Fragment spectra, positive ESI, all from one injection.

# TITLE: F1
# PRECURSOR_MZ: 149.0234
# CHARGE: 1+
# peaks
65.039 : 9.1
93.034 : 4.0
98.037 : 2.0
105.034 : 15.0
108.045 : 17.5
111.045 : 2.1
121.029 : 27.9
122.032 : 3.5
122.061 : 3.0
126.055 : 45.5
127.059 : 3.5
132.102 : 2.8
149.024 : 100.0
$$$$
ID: Composition C8H5O3+; not identified further. Possibly formed in the source. RT = 0.0 min

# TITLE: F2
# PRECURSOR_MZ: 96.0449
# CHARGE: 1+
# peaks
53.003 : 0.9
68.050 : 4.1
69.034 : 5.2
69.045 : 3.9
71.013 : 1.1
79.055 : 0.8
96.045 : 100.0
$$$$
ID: Losses from the precursor: HCN to 69.034, CO to 68.050. Low-mass fragments fit 69.034 C4H5O+. RT = 0.0 min

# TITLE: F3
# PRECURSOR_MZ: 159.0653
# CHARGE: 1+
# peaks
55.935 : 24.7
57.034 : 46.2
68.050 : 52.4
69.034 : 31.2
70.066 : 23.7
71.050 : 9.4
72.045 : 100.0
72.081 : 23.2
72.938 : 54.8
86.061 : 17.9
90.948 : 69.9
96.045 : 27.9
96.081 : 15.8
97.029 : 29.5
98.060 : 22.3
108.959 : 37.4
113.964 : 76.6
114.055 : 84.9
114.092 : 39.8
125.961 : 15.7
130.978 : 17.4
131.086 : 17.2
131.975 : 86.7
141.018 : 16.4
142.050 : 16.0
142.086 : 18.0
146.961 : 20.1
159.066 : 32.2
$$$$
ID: Low-mass fragments fit 114.055 C5H8NO2+, 98.060 C5H8NO+, 97.029 C5H5O2+, 96.081 C6H10N+, 96.045 C5H6NO+, 86.061 C4H8NO+, 71.050 C4H7O+. RT = 0.1 min

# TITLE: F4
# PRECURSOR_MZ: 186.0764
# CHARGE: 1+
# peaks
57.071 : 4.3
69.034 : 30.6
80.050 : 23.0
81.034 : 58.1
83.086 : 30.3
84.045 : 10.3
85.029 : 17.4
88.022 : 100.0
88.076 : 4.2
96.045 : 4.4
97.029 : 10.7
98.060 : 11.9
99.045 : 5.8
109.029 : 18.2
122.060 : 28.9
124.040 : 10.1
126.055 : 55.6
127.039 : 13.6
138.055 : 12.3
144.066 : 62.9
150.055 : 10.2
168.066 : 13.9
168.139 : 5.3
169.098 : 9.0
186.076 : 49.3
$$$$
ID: Composition C8H12NO4+; not identified further. Confidence 1.00. RT = 0.1 min.
Ranked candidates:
N-Acetyl-D-Mannosamine, CC(=O)NC(C=O)C(O)C(O)C(O)CO as [M+H-2H2O]+: 21%
2-Acetamidoglucal, CC(=O)NC1=COC(CO)C(O)C1O as [M+H-H2O]+: 6%
CC(=O)NC1C2OCC(O2)C(O)C1O as [M+H-H2O]+: 4%
other: 69%
Peaks:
m/z 57.071 C4H9+
m/z 69.034 C4H5O+
m/z 80.050 C5H6N+
m/z 81.034 C5H5O+
m/z 83.086 C6H11+
m/z 84.045 C4H6NO+
m/z 85.029 C4H5O2+
m/z 88.076 C4H10NO+
m/z 96.045 C5H6NO+
m/z 97.029 C5H5O2+
m/z 98.060 C5H8NO+
m/z 99.045 C5H7O2+
m/z 109.029 C6H5O2+
m/z 122.060 C7H8NO+
m/z 124.040 C6H6NO2+
m/z 126.055 C6H8NO2+
m/z 127.039 C6H7O3+
m/z 138.055 C7H8NO2+
m/z 144.066 C6H10NO3+
m/z 150.055 C8H8NO2+
m/z 168.066 C8H10NO3+
m/z 186.076 C8H12NO4+ (precursor)

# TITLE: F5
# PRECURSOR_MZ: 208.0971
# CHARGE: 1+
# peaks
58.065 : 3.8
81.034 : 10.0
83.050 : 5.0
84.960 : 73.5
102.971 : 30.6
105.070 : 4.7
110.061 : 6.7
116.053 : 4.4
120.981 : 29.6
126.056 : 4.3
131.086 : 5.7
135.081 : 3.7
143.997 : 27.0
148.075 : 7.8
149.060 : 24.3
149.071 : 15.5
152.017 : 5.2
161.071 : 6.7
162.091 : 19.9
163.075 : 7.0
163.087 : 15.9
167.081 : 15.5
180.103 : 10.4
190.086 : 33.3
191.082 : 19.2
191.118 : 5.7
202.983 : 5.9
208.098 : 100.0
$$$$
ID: Best ion formula, uncertain: C11H14NO3+. The call may need more than this one scan. Some main peaks are unassigned, so the spectrum may be mixed. RT = 0.1 min

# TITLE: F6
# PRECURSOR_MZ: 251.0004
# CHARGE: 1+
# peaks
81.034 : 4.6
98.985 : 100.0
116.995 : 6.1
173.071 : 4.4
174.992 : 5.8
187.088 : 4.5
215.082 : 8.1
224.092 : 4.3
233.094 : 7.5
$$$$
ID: Ion C6H14Cl2O4P+, likely [M+H]+ of C6H13Cl2O4P; structure open. RT = 0.1 min

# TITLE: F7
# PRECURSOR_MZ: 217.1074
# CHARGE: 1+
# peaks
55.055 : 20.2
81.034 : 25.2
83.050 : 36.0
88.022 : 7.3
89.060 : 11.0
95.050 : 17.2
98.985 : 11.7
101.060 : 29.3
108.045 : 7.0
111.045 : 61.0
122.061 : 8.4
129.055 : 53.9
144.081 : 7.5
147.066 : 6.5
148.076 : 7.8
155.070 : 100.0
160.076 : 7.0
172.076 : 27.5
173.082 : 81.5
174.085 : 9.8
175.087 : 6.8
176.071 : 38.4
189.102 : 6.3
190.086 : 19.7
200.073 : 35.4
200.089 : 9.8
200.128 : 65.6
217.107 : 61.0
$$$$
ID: Best ion formula, uncertain: C10H17O5+. Confidence 0.60. RT = 0.1 min.
Ranked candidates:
Lactone G (AA-DEG), O=C1CCCCC(=O)OCCOCCO1 as [M+H]+: 10%
bis(2-hydroxyethyl) hexanedioate, O=C(CCCCC(=O)OCCO)OCCO as [M+H-H2O]+: 3%
other: 87%
Peaks:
m/z 55.055 C4H7+
m/z 81.034 C5H5O+
m/z 83.050 C5H7O+
m/z 89.060 C4H9O2+
m/z 95.050 C6H7O+
m/z 101.060 C5H9O2+
m/z 111.045 C6H7O2+
m/z 129.055 C6H9O3+
m/z 147.066 C6H11O4+
m/z 155.070 C8H11O3+
m/z 173.082 C8H13O4+
m/z 217.107 C10H17O5+ (precursor)

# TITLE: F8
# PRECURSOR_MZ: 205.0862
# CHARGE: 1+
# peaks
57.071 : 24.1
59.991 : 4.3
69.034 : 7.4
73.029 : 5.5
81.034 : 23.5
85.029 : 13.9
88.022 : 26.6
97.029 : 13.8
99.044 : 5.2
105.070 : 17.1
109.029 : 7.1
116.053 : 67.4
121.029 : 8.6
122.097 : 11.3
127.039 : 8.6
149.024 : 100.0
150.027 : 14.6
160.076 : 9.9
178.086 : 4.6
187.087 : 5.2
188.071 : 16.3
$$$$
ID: Best ion formula, uncertain: C12H13O3+. Confidence 0.87. RT = 0.1 min.
Ranked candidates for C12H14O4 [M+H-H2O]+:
Monobutyl phthalate, CCCCOC(=O)c1ccccc1C(=O)O: 21%
other: 79%
Peaks:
m/z 57.071 C4H9+
m/z 69.034 C4H5O+
m/z 73.029 C3H5O2+
m/z 81.034 C5H5O+
m/z 85.029 C4H5O2+
m/z 97.029 C5H5O2+
m/z 99.044 C5H7O2+
m/z 105.070 C8H9+
m/z 109.029 C6H5O2+
m/z 121.029 C7H5O2+
m/z 127.039 C6H7O3+
m/z 149.024 C8H5O3+

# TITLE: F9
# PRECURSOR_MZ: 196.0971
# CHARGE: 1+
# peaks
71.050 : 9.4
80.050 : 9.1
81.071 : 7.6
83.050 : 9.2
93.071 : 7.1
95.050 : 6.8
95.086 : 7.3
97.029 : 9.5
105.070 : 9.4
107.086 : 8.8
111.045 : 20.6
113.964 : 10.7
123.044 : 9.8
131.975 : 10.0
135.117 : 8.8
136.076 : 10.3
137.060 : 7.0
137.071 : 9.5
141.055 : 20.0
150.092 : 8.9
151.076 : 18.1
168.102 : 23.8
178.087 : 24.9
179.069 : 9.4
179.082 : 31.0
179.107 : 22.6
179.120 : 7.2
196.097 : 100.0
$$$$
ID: Ion C10H14NO3+, likely [M+H]+ of C10H13NO3; structure open. Confidence 0.75. RT = 0.1 min.
Peaks:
m/z 71.050 C4H7O+
m/z 80.050 C5H6N+
m/z 81.071 C6H9+
m/z 83.050 C5H7O+
m/z 93.071 C7H9+
m/z 95.050 C6H7O+
m/z 95.086 C7H11+
m/z 97.029 C5H5O2+
m/z 105.070 C8H9+
m/z 107.086 C8H11+
m/z 111.045 C6H7O2+
m/z 123.044 C7H7O2+
m/z 136.076 C8H10NO+
m/z 137.060 C8H9O2+
m/z 141.055 C7H9O3+
m/z 150.092 C9H12NO+
m/z 151.076 C9H11O2+
m/z 168.102 C9H14NO2+
m/z 178.087 C10H12NO2+
m/z 196.097 C10H14NO3+ (precursor)

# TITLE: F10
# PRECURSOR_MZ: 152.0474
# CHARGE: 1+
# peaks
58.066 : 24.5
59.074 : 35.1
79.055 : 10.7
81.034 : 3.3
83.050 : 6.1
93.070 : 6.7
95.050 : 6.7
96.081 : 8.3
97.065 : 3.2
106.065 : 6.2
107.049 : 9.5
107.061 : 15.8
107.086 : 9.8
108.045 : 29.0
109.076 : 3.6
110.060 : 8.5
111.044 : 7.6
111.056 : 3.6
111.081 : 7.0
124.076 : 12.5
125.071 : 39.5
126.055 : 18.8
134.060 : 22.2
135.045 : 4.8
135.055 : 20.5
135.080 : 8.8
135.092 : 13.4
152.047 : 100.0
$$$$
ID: Low-mass fragments fit 111.044 C6H7O2+, 108.045 C6H6NO+, 107.049 C7H7O+, 95.050 C6H7O+, 83.050 C5H7O+, 81.034 C5H5O+, 79.055 C6H7+. RT = 0.2 min

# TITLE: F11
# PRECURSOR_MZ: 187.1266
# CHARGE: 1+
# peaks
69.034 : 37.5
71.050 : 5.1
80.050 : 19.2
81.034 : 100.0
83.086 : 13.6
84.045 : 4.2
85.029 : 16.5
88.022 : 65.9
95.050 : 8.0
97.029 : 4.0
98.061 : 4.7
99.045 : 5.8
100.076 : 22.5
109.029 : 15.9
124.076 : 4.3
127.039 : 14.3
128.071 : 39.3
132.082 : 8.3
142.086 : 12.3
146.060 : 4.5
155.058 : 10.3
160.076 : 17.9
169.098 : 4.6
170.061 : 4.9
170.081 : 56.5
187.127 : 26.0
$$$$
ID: Ion C9H19N2S+, likely [M+H]+ of C9H18N2S; structure open. Some main peaks are unassigned, so the spectrum may be mixed. RT = 0.4 min

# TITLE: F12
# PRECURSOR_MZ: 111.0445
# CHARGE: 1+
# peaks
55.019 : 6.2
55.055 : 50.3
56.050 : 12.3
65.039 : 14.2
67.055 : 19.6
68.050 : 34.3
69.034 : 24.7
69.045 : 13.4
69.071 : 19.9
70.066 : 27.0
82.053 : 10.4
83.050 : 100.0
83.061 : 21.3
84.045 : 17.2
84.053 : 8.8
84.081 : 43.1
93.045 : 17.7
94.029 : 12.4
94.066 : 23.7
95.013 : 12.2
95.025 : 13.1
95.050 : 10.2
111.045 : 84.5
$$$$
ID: Losses from the precursor: CO to 83.050, C2H2O to 69.034, CO2 to 67.055, CH2O2 to 65.039. Low-mass fragments fit 95.050 C6H7O+, 95.025 C4H3N2O+, 95.013 C5H3O2+, 83.050 C5H7O+, 69.045 C3H5N2+, 65.039 C5H5+, 55.019 C3H3O+. RT = 0.4 min

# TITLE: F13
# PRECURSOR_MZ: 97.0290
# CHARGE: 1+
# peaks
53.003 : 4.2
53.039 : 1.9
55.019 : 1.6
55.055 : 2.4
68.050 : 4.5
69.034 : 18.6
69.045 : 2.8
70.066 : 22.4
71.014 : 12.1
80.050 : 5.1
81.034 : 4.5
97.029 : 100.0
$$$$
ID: Losses from the precursor: CO to 69.034. Low-mass fragments fit 81.034 C5H5O+, 71.014 C3H3O2+. RT = 0.4 min

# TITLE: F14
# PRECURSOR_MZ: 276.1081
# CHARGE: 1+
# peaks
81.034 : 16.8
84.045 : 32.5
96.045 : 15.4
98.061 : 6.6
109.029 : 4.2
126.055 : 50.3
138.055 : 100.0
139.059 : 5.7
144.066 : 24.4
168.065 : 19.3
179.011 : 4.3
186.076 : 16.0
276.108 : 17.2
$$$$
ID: [M+H-H2O]+ of C11H19NO8; probably N-Acetylmuramic Acid, CC(=O)NC1C(O)OC(CO)C(O)C1OC(C)C(=O)O or a near isomer. Likely class: Organooxygen compounds. Confidence 0.80. RT = 0.5 min.
Ranked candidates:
N-Acetylmuramic Acid, CC(=O)NC1C(O)OC(CO)C(O)C1OC(C)C(=O)O as [M+H-H2O]+: 50%
CC(O)=NC1C2OCC(O2)C(O)C1OC(C)C(=O)O as [M+H]+: 13%
other: 37%
Peaks:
m/z 81.034 C5H5O+
m/z 84.045 C4H6NO+
m/z 96.045 C5H6NO+
m/z 98.061 C5H8NO+
m/z 109.029 C6H5O2+
m/z 126.055 C6H8NO2+
m/z 138.055 C7H8NO2+
m/z 144.066 C6H10NO3+
m/z 186.076 C8H12NO4+
m/z 276.108 C11H18NO7+ (precursor)

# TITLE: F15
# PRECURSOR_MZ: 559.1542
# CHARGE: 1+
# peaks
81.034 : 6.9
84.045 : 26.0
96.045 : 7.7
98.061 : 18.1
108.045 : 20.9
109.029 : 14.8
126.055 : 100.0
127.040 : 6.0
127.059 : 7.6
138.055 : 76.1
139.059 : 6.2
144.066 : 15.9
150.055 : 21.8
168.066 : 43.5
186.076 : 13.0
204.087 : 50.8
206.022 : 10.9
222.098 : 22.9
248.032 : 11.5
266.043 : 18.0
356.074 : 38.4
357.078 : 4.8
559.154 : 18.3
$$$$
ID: Best ion formula, uncertain: C19H32N2O15P+. Another ion of the same compound would help confirm this. Confidence 0.90. RT = 0.5 min.
Peaks:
m/z 81.034 C5H5O+
m/z 84.045 C4H6NO+
m/z 96.045 C5H6NO+
m/z 98.061 C5H8NO+
m/z 108.045 C6H6NO+
m/z 109.029 C6H5O2+
m/z 126.055 C6H8NO2+
m/z 127.040 C6H7O3+
m/z 138.055 C7H8NO2+
m/z 144.066 C6H10NO3+
m/z 150.055 C8H8NO2+
m/z 168.066 C8H10NO3+
m/z 186.076 C8H12NO4+
m/z 204.087 C8H14NO5+
m/z 206.022 C6H9NO5P+
m/z 222.098 C8H16NO6+
m/z 248.032 C8H11NO6P+
m/z 266.043 C8H13NO7P+
m/z 356.074 C15H16O10+•
m/z 559.154 C19H32N2O15P+ (precursor)

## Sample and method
Species: Cyrtopodium glutiniferum
Mass spectrometer: Q Exactive Plus
Preparation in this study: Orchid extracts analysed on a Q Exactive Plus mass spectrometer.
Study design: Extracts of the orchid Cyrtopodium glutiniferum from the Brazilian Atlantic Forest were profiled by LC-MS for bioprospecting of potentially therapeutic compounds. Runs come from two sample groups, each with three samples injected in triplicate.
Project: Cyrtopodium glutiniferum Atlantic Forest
